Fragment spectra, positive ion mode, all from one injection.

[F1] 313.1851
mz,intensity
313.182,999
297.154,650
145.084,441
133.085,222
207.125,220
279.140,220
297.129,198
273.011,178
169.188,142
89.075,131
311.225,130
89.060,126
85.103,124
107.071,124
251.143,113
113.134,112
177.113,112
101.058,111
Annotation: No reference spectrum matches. Formula: undetermined. Small ions: 113.134 C8H17+, 89.060 C4H9O2+, 85.103 C6H13+. tR 124 s.

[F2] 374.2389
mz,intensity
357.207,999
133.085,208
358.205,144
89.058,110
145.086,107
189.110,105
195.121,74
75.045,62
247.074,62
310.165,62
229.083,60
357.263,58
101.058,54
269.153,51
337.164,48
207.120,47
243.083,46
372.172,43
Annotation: Likely formula C15H32O9 ([M+NH4]+, ion C15H36NO9+). Class: Glycerolipids. A better scan would help confirm this. tR 127 s.
Ranked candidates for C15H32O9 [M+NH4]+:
- OCCOCCOCCOCCOCC(O)COCCOCCO (in silico): 0.05
- 1,3-bis[2-[2-(2-hydroxyethoxy)ethoxy]ethoxy]propan-2-ol, OCCOCCOCCOCC(O)COCCOCCOCCO: 0.05
- OCCOCCOCCOCCOCCOCC(O)COCCO (in silico): 0.03
- none of these: 0.87
Fragment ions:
- 75.045 C3H7O2+
- 89.058 C4H9O2+
- 101.058 C5H9O2+
- 133.085 C6H13O3+
- 145.086 C7H13O3+
- 189.110 C9H17O4+
- 195.121 C8H19O5+
- 357.207 C15H33O9+ (loss of NH3)
- 358.205 C14H32NO9+ (loss of CH4)

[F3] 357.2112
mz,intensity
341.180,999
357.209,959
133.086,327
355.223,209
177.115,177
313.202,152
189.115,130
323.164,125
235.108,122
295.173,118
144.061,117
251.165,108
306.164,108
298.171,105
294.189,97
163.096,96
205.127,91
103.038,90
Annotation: Best ion formula, uncertain: C15H33O9+. Another ion of the same compound would help confirm this. tR 134 s.
Fragment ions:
- 103.038 C4H7O3+
- 133.086 C6H13O3+
- 163.096 C7H15O4+
- 295.173 C13H27O7+ (loss of C2H6O2)
- 341.180 C14H29O9+ (loss of CH4)
- 357.209 precursor

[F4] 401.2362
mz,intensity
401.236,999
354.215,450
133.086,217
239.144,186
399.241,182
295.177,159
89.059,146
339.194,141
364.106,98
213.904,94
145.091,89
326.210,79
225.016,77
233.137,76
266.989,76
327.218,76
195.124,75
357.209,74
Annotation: Best ion formula, uncertain: C17H37O10+. Another ion of the same compound would help confirm this. tR 142 s.

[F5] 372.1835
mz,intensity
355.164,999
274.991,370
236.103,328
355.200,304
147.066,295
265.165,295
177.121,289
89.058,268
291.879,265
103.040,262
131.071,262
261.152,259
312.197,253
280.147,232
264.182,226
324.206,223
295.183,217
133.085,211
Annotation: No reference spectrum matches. Formula: undetermined. Small ions: 89.058 C4H9O2+. tR 144 s.

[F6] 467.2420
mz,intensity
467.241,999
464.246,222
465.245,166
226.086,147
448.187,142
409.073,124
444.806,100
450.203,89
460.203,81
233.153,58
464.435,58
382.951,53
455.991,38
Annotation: Best ion formula, uncertain: C19H40NaO11+. Another ion of the same compound would help confirm this. tR 154 s.

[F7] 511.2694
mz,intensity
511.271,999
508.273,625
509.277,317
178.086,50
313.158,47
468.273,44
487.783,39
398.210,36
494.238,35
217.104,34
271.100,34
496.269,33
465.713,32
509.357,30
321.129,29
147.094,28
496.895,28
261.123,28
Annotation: Best ion formula, uncertain: C21H44NaO12+. Another ion of the same compound would help confirm this. tR 158 s.

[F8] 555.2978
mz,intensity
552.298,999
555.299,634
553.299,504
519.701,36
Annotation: The ion is C23H48NaO13+. Another ion of the same compound would help confirm this. Some main peaks are unassigned, so the spectrum may be mixed. tR 162 s.

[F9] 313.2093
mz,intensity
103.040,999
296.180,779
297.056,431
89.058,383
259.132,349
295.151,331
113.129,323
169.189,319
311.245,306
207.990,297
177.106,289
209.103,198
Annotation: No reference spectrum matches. Formula: undetermined. Mass differences fit NH3 to 296.180. Small ions: 89.058 C4H9O2+. tR 178 s.

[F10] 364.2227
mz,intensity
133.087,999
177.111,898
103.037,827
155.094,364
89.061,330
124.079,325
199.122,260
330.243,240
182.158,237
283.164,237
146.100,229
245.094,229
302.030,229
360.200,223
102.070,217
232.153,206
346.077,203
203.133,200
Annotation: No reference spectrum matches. Tentative formulas, best first: C19H30N3O4+, score 0.09. Small ions: 103.037 C4H7O3+, 89.061 C4H9O2+. tR 188 s.

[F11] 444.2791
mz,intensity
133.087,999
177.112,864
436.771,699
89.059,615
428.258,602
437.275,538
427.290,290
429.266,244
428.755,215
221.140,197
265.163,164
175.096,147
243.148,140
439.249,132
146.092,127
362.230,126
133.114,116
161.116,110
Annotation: Best ion formula, uncertain: C19H42NO10+. tR 198 s.
Fragment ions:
- 89.059 C4H9O2+
- 133.087 C6H13O3+
- 161.116 C8H17O3+
- 175.096 C8H15O4+
- 177.112 C8H17O4+
- 265.163 C12H25O6+

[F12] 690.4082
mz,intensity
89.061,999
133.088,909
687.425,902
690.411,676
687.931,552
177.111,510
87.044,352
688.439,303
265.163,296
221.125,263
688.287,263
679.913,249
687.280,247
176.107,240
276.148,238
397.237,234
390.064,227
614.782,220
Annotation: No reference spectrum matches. Formula: undetermined. Small ions: 89.061 C4H9O2+, 87.044 C4H7O2+. tR 222 s.

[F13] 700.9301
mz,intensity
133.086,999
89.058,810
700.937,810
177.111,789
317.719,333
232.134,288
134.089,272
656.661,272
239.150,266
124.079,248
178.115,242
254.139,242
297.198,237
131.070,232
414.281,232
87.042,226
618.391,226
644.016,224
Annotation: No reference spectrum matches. Formula: undetermined. Small ions: 89.058 C4H9O2+, 87.042 C4H7O2+. tR 223 s.

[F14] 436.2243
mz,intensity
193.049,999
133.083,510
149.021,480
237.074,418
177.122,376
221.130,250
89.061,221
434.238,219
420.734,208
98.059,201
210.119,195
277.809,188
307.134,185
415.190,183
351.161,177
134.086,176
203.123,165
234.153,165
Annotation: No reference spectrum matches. Formula: undetermined. Small ions: 89.061 C4H9O2+. tR 231 s.

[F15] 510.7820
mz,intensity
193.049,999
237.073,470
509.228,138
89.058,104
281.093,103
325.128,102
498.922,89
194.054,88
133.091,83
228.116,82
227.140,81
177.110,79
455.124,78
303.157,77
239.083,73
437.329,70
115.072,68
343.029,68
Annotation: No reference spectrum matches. Formula: undetermined. Small ions: 89.058 C4H9O2+. tR 236 s.

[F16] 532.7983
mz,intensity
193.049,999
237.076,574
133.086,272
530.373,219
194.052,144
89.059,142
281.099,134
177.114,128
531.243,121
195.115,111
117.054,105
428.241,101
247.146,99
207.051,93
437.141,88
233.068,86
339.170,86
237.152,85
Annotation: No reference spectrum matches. Formula: undetermined. Small ions: 117.054 C5H9O3+, 89.059 C4H9O2+. tR 237 s.

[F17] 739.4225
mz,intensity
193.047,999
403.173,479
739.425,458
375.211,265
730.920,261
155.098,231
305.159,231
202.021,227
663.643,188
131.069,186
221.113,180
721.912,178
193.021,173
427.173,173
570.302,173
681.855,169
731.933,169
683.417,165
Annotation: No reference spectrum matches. Formula: undetermined. tR 250 s.

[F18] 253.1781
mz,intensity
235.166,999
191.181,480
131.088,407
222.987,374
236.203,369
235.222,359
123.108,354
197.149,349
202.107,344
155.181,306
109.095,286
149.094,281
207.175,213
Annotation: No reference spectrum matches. Formula: undetermined. Mass differences fit H2O to 235.166. Small ions: 155.181 C11H23+. tR 311 s.

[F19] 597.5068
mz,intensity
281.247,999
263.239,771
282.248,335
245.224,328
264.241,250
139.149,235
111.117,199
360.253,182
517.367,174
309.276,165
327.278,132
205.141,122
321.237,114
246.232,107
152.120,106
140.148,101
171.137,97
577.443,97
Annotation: Best ion formula, uncertain: C36H69O6+. tR 368 s.
Fragment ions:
- 111.117 C8H15+
- 139.149 C10H19+
- 171.137 C10H19O2+
- 205.141 C10H21O4+
- 245.224 C18H29+
- 263.239 C18H31O+
- 281.247 C18H33O2+
- 309.276 C20H37O2+

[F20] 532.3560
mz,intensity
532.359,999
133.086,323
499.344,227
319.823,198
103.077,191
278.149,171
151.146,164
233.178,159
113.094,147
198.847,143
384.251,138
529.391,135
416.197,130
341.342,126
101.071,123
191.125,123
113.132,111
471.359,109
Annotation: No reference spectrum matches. Formula: undetermined. Small ions: 113.132 C8H17+, 101.071 C4H9N2O+. tR 501 s.

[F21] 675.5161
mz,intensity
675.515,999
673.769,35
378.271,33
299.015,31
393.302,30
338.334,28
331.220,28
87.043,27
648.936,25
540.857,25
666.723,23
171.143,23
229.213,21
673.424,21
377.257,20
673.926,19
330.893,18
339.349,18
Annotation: Best ion formula, uncertain: C39H72NaO7+. Another ion of the same compound would help confirm this. tR 504 s.

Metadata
Sample origin: Homo sapiens
Acquired on: maXis
Study design: Skin swab extracts from human subjects, including lesions, were analysed by LC-MS/MS for untargeted metabolomics. Swabs were arranged on two plates, with blanks, pooled QCs, saline and lotion controls.
Preparation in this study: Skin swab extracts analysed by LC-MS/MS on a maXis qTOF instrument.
Material: skin swab extract
Title: skin swabs
